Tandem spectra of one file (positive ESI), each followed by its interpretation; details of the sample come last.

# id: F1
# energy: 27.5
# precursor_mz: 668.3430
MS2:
{55.0551, 619} (C4H7+),{83.0499, 999} (C5H7O+),{147.0805, 374} (C10H11O+),{157.1013, 232} (C12H13+),{171.1168, 210} (C13H15+),
{175.0754, 192} (C11H11O2+),{405.2051, 298},{433.2011, 194} (C27H29O5+),{551.2657, 199} (C32H39O8+),{633.3060, 174} (C37H45O9+)
Assignment: Ion C37H50NO10+, likely [M+NH4]+ of C37H46O10; structure open. Estimated probability 0.71.

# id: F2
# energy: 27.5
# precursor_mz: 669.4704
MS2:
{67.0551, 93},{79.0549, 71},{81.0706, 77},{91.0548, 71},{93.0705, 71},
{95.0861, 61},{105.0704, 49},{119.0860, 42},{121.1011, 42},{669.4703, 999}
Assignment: Fragments with one fitting formula: 121.1011 C9H13+, 119.0860 C9H11+, 105.0704 C8H9+, 95.0861 C7H11+, 93.0705 C7H9+, 91.0548 C7H7+, 81.0706 C6H9+, 79.0549 C6H7+. Possible markers: 91.0548 (benzyl or tropylium).

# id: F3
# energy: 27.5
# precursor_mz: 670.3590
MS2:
{55.0552, 528} (C4H7+),{83.0499, 999} (C5H7O+),{147.0806, 458} (C10H11O+),{157.1015, 218} (C12H13+),{161.0962, 259} (C11H13O+),
{171.1171, 315} (C13H15+),{231.1382, 220} (C15H19O2+),{387.1964, 312} (C26H27O3+),{405.2064, 481} (C26H29O4+),{525.2490, 222} (C30H37O8+)
Assignment: Ion formula probably C37H52NO10+. Estimated probability 0.60.

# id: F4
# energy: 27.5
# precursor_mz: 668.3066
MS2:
{91.0548, 77} (C7H7+),{103.0548, 452} (C8H7+),{105.0704, 90} (C8H9+),{119.0859, 128} (C9H11+),{131.0494, 999} (C9H7O+),
{157.1013, 148} (C12H13+),{159.1170, 86} (C12H15+),{171.1171, 131} (C13H15+),{183.1170, 135} (C14H15+),{439.2111, 82}
Assignment: Ion C36H46NO11+, likely [M+NH4]+ of C36H42O11; structure open. Estimated probability 0.72.

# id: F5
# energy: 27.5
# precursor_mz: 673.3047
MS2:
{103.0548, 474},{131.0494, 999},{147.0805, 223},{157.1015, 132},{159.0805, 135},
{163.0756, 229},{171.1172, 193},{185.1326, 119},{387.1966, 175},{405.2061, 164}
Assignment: Fragments with one fitting formula: 171.1172 C13H15+, 159.0805 C11H11O+, 157.1015 C12H13+, 147.0805 C10H11O+, 103.0548 C8H7+. Tentative formulas, best first: C36H49O10S+ 0.11.

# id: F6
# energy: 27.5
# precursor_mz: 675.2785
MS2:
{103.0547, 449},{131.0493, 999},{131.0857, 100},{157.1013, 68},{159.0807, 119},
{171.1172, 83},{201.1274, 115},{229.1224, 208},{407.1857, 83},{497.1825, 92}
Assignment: Fragments with one fitting formula: 171.1172 C13H15+, 157.1013 C12H13+, 131.0857 C10H11+, 103.0547 C8H7+. Tentative formulas, best first: C38H43O11+ 0.47; C36H44NaO11+ 0.11.

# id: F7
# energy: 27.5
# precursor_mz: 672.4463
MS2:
{55.0552, 204} (C4H7+),{81.0706, 374} (C6H9+),{83.0498, 314} (C5H7O+),{95.0861, 190} (C7H11+),{119.0858, 192} (C9H11+),
{157.1014, 232} (C12H13+),{227.1794, 219} (C17H23+),{313.2736, 321} (C19H37O3+),{395.2584, 326} (C26H35O3+),{495.3105, 999} (C31H43O5+)
Assignment: Ion formula probably C39H62NO8+. Estimated probability 0.60.

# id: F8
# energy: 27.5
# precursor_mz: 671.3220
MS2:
{55.0552, 333} (C4H7+),{83.0499, 456} (C5H7O+),{105.0340, 999} (C7H5O+),{119.0858, 323} (C9H11+),{147.0805, 487} (C10H11O+),
{161.0964, 301} (C11H13O+),{353.1899, 317} (C26H25O+),{371.2006, 812} (C26H27O2+),{389.2115, 621} (C26H29O3+),{449.2326, 273} (C28H33O5+)
Assignment: Ion formula probably C40H47O9+. Estimated probability 0.58.

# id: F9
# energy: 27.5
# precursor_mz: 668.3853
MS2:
{67.0551, 637} (C5H7+),{81.0342, 462} (C5H5O+),{83.0863, 146} (C6H11+),{95.0498, 158} (C6H7O+),{109.1016, 636} (C8H13+),
{173.1176, 170} (C9H17O3+),{193.1225, 178} (C12H17O2+),{229.1437, 836} (C12H21O4+),{267.1594, 796} (C15H23O4+),{421.2588, 999}
Assignment: Ion C31H58NO14+, likely [M+NH4]+ of C31H54O14; structure open. Estimated probability 0.76.

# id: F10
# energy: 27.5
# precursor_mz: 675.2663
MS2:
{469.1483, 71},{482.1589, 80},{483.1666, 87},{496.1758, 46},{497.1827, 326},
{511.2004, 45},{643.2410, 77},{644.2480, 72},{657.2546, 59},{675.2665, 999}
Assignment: Precursor loses CH4O to 643.2410. Tentative formulas, best first: C35H39N4O10+ 0.43.

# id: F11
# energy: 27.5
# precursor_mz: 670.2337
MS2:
{85.0291, 941} (C4H5O2+),{97.0290, 413} (C5H5O2+),{190.0492, 478},{219.0178, 519},{237.0278, 474} (C10H7NO6+•),
{319.0697, 444} (C15H13NO7+•),{341.0996, 739},{342.1071, 999},{348.1068, 670} (C14H20O10+•),{349.1151, 630}
Assignment: Ion formula probably C30H40NO16+. Estimated probability 0.76.

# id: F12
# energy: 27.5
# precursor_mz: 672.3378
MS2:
{55.0552, 360} (C4H7+),{83.0499, 660} (C5H7O+),{161.0598, 354} (C10H9O2+),{331.1693, 894} (C23H23O2+),{345.1859, 564} (C24H25O2+),
{357.1853, 380} (C25H25O2+),{373.1800, 852} (C25H25O3+),{403.1910, 417} (C26H27O4+),{405.2065, 999} (C26H29O4+),{435.2168, 584} (C27H31O5+)
Assignment: Ion formula probably C36H50NO11+. Estimated probability 0.79.

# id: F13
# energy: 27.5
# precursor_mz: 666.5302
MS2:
{67.0551, 640} (C5H7+),{69.0707, 320} (C5H9+),{79.0550, 371} (C6H7+),{81.0706, 726} (C6H9+),{83.0862, 278} (C6H11+),
{93.0705, 460} (C7H9+),{95.0861, 623} (C7H11+),{121.1015, 380} (C9H13+),{353.2687, 999} (C21H37O4+),{631.4935, 807} (C39H67O6+)
Assignment: Ion formula probably C39H72NO7+.

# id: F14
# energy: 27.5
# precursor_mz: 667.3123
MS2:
{81.0706, 88} (C6H9+),{95.0862, 63} (C7H11+),{491.2094, 62},{560.2429, 79},{575.2657, 217} (C35H35N4O4+),
{588.2394, 74} (C37H34NO6+),{593.2759, 171} (C35H37N4O5+),{603.2625, 86} (C36H35N4O5+),{635.2880, 404} (C37H39N4O6+),{667.3127, 999} (precursor)
Assignment: Ion formula probably C38H43N4O7+. Likely class: Tetrapyrroles and derivatives. Estimated probability 0.84.
Ranked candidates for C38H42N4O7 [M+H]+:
- COC(=O)CCC1=C(C)C2=NC1=CC1=NC(=Cc3[nH]c(c(=C(C)O)c3C)=CC3=NC(=C2)C(CCC(=O)OC)=C3C)C(C)=C1CCC(=O)OC: 13%
- COC(=O)CCC1=C(C)C2=NC1=CC1=NC(=CC3=C(C)C(=C(C)O)C(=N3)C=c3[nH]c(c(CCC(=O)OC)c3C)=C2)C(C)=C1CCC(=O)OC: 13%
- COC(=O)CCC1=C(C)c2cc3[nH]c(cc4nc(cc5[nH]c(cc1n2)c(C)c5CCC(=O)OC)C(CCC(=O)OC)=C4C)c(C)c3C(C)=O: 12%
- COC(=O)CCC1=C(C)C2=NC1=Cc1[nH]c(c(=C(C)O)c1C)=CC1=NC(=CC3=NC(=C2)C(C)=C3CCC(=O)OC)C(CCC(=O)OC)=C1C: 11%
- none of these: 51%

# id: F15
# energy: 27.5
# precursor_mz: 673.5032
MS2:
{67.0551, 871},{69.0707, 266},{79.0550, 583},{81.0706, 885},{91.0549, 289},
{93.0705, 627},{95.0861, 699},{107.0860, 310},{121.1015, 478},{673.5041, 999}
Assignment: Fragments with one fitting formula: 121.1015 C9H13+, 107.0860 C8H11+, 95.0861 C7H11+, 93.0705 C7H9+, 91.0549 C7H7+, 81.0706 C6H9+, 79.0550 C6H7+. Possible markers: 91.0549 (benzyl or tropylium).

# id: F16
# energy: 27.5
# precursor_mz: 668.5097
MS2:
{67.0551, 605} (C5H7+),{69.0707, 410} (C5H9+),{79.0550, 361} (C6H7+),{81.0706, 693} (C6H9+),{91.0549, 420} (C7H7+),
{93.0705, 313} (C7H9+),{95.0861, 733} (C7H11+),{117.0703, 313} (C9H9+),{327.2532, 999} (C19H35O4+),{575.4305, 409} (C35H59O6+)
Assignment: Ion formula probably C38H70NO8+. Estimated probability 0.83.

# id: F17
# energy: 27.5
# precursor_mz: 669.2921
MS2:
{67.0551, 122} (C5H7+),{81.0706, 131} (C6H9+),{91.0550, 78} (C7H7+),{95.0862, 91} (C7H11+),{225.1384, 75} (C15H17N2+),
{549.2508, 118},{605.2396, 103} (C35H33N4O6+),{609.2719, 211} (C35H37N4O6+),{637.2661, 583} (C36H37N4O7+),{669.2924, 999} (precursor)
Assignment: Ion formula probably C37H41N4O8+. Estimated probability 0.84.

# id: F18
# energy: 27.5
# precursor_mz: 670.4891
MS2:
{67.0551, 489} (C5H7+),{81.0706, 579} (C6H9+),{91.0549, 325} (C7H7+),{93.0707, 365} (C7H9+),{95.0862, 420} (C7H11+),
{325.2377, 671} (C19H33O4+),{343.2483, 999} (C19H35O5+),{349.2375, 557} (C21H33O4+),{367.2487, 508} (C21H35O5+),{635.4517, 612} (C37H63O8+)
Assignment: Ion formula probably C37H68NO9+. Estimated probability 0.87.

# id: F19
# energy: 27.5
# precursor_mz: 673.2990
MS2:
{103.0548, 431} (C8H7+),{131.0494, 999} (C9H7O+),{147.0805, 263} (C10H11O+),{159.0806, 129} (C11H11O+),{163.0755, 238} (C10H11O2+),
{171.1171, 185} (C13H15+),{183.1171, 141} (C14H15+),{231.1371, 152},{387.1961, 166} (C26H27O3+),{405.2070, 161} (C26H29O4+)
Assignment: Ion C39H45O10+, likely [M+H]+ of C39H44O10; structure open. Estimated probability 0.83.

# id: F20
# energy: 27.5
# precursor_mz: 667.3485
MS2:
{55.0551, 634} (C4H7+),{83.0499, 972} (C5H7O+),{117.0702, 410} (C9H9+),{119.0859, 477} (C9H11+),{157.1014, 474} (C12H13+),
{171.1168, 526} (C13H15+),{177.0912, 999} (C11H13O2+),{183.1170, 625} (C14H15+),{185.1328, 439} (C14H17+),{667.3488, 703} (precursor)
Assignment: Tentatively CC=C(C)C(=O)OC1C2OCC3(C)C(OC(C)=O)CC(OC(=O)C(C)=CC)C(C)(C23)C2CC(O)OC3CC(c4ccoc4)C(C)=C3C12C or a related isomer (C38H50O10, [M+H]+). Estimated probability 0.51.
Ranked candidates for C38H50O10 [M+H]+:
- CC=C(C)C(=O)OC1C2OCC3(C)C(OC(C)=O)CC(OC(=O)C(C)=CC)C(C)(C23)C2CC(O)OC3CC(c4ccoc4)C(C)=C3C12C: 24%
- none of these: 76%

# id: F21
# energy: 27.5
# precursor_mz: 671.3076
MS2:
{453.2283, 49},{497.2542, 44} (C29H37O7+),{512.2795, 31},{525.2498, 26},{538.2590, 28},
{540.2722, 73} (C29H38N3O7+),{563.2686, 29},{579.2675, 31},{639.2822, 79} (C36H39N4O7+),{671.3077, 999} (precursor)
Assignment: Ion C37H43N4O8+, likely [M+H]+ of C37H42N4O8; structure open. Estimated probability 0.81.
Ranked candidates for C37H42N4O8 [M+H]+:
- CCC1c2cc3[nH]c(c(C(=O)C(=O)OC)c4nc(cc5[nH]c(cc(n2)C1C)c(C(C)=O)c5C)C(C)C4CCC(=O)OC)c(C(=O)OC)c3C: 11%
- CCc1c(C(=O)OC)c2[nH]c1cc1nc(cc3[nH]c(cc4nc(c2CC(=O)OC)C(CCC(=O)OC)C4C)c(C)c3C=O)C(=O)C1(C)CC: 8%
- none of these: 81%

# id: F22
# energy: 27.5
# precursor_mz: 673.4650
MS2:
{67.0551, 34} (C5H7+),{69.0707, 15} (C5H9+),{79.0551, 15} (C6H7+),{81.0706, 38} (C6H9+),{91.0549, 15} (C7H7+),
{93.0706, 20} (C7H9+),{95.0863, 32} (C7H11+),{109.1019, 18} (C8H13+),{347.2197, 58} (C19H32NaO4+),{673.4654, 999} (precursor)
Assignment: Ion formula probably C38H66NaO8+. Estimated probability 0.60.

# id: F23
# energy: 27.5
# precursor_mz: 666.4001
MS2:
{81.0706, 315} (C6H9+),{105.0341, 161} (C7H5O+),{109.0652, 150} (C7H9O+),{119.0858, 184} (C9H11+),{145.1013, 131} (C11H13+),
{157.1014, 156} (C12H13+),{227.1795, 276} (C17H23+),{287.2006, 185} (C19H27O2+),{395.2584, 316} (C26H35O3+),{517.2952, 999} (C33H41O5+)
Assignment: Ion formula probably C39H56NO8+. Estimated probability 0.63.

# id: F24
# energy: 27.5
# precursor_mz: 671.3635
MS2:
{55.0551, 814} (C4H7+),{67.0551, 360} (C5H7+),{79.0549, 353} (C6H7+),{81.0706, 312} (C6H9+),{83.0499, 688} (C5H7O+),
{105.0704, 337} (C8H9+),{171.1170, 415} (C13H15+),{385.2374, 372} (C24H33O4+),{459.2744, 999} (C27H39O6+),{477.2851, 962} (C27H41O7+)
Assignment: Ion C34H55O13+, likely [M+H]+ of C34H54O13; structure open. Estimated probability 0.72.

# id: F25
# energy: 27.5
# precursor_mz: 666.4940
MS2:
{67.0551, 999} (C5H7+),{79.0550, 709} (C6H7+),{81.0706, 940} (C6H9+),{91.0549, 818} (C7H7+),{93.0704, 831} (C7H9+),
{95.0860, 676} (C7H11+),{105.0703, 451} (C8H9+),{121.1015, 469} (C9H13+),{325.2372, 778} (C19H33O4+),{573.4141, 407}
Assignment: Ion formula probably C38H68NO8+. Estimated probability 0.77.

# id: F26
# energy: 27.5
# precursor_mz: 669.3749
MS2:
{55.0552, 139} (C4H7+),{70.0660, 104} (C4H8N+),{72.0816, 135} (C4H10N+),{83.0499, 236} (C5H7O+),{136.0759, 112} (C8H10NO+),
{216.1387, 104} (C14H18NO+),{551.3124, 77} (C32H43N2O6+),{569.3218, 102} (C32H45N2O7+),{651.3641, 253} (C37H51N2O8+),{669.3751, 999} (precursor)
Assignment: Ion formula probably C37H53N2O9+. Estimated probability 0.80.

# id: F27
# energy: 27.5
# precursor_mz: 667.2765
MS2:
{405.2073, 108},{493.2231, 355} (C29H33O7+),{551.2694, 132} (C35H37NO5+•),{565.2452, 273} (C33H33N4O5+),{579.2627, 159} (C34H35N4O5+),
{580.2681, 760},{607.2562, 460} (C35H35N4O6+),{635.2499, 353} (C36H35N4O7+),{649.2651, 116},{667.2771, 999} (precursor)
Assignment: Ion C37H39N4O8+, likely [M+H]+ of C37H38N4O8; structure open. Estimated probability 0.80.

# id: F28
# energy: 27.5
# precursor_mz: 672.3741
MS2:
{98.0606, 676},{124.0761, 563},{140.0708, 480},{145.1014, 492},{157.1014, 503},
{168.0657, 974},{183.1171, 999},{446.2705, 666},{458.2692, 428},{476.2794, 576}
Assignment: Tentative formulas, best first: C37H54NO10+ 0.70. Assuming C37H54NO10+: fragment formulas: 476.2794 C30H38NO4+, 446.2705 C29H36NO3+, 183.1171 C14H15+, 168.0657 C8H10NO3+, 157.1014 C12H13+, 145.1014 C11H13+.

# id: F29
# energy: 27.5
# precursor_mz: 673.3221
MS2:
{55.0552, 525} (C4H7+),{83.0498, 822} (C5H7O+),{105.0704, 595} (C8H9+),{119.0859, 535} (C9H11+),{131.0494, 518} (C9H7O+),
{157.1016, 618} (C12H13+),{171.1171, 810} (C13H15+),{183.1170, 999} (C14H15+),{185.1328, 521} (C14H17+),{213.1275, 629} (C15H17O+)
Assignment: Ion formula probably C36H49O12+. Estimated probability 0.82.

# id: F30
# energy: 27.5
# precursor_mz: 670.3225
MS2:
{55.0552, 663} (C4H7+),{83.0499, 999} (C5H7O+),{119.0859, 333} (C9H11+),{157.1018, 353} (C12H13+),{171.1172, 559} (C13H15+),
{183.1172, 525} (C14H15+),{185.1326, 516} (C14H17+),{213.1274, 540} (C15H17O+),{510.2495, 349} (C29H36NO7+),{670.3243, 577} (precursor)
Assignment: Ion formula probably C36H48NO11+. Estimated probability 0.60.

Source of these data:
Study organism: Melia azedarach
Acquired on: Q Exactive
Project: Reference metabolome of Melia azedarach, several tissues, redundant spectra removed
